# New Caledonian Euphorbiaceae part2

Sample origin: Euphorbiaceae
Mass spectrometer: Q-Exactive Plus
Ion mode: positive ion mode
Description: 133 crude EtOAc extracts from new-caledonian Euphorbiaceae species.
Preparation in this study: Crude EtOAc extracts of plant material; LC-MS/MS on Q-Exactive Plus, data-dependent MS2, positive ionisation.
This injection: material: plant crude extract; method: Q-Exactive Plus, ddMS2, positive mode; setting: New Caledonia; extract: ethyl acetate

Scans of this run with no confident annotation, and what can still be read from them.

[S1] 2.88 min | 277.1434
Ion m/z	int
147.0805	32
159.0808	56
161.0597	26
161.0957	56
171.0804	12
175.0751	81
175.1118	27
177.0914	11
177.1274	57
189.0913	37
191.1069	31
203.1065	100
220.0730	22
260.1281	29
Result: No annotation.

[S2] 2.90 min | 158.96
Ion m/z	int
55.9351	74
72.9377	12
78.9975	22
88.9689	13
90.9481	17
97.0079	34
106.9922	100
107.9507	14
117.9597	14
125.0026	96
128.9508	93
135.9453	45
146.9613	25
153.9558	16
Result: Likely inorganic or metal-containing ion.

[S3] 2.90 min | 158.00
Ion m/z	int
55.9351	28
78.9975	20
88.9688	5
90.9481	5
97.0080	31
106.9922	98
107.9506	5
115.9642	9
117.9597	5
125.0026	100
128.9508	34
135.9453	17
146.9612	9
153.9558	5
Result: Likely inorganic or metal-containing ion.

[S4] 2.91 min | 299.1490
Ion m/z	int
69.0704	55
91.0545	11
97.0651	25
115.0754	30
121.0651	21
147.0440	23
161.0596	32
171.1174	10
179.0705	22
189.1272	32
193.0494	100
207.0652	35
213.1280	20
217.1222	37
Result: By mass alone: 121.0651 C8H9O+, 115.0754 C6H11O2+, 97.0651 C6H9O+, 91.0545 C7H7+, 69.0704 C5H9+.

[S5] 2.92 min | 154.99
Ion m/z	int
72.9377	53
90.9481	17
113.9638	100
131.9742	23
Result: Likely inorganic or metal-containing ion.

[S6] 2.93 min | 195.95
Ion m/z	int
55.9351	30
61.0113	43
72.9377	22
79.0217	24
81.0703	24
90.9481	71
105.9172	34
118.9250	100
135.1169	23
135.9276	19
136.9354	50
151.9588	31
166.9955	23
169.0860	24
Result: Likely iron adduct ion: FeC4H4N4S+. This scan alone may not settle the call.

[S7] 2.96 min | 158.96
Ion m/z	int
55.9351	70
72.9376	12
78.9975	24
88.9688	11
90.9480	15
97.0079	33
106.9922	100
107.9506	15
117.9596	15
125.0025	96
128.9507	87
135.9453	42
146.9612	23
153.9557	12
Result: Likely inorganic or metal-containing ion.

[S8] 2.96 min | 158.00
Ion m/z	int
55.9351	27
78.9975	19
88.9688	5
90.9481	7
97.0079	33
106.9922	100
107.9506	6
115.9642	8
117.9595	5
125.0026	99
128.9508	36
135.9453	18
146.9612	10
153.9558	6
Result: Likely inorganic or metal-containing ion.
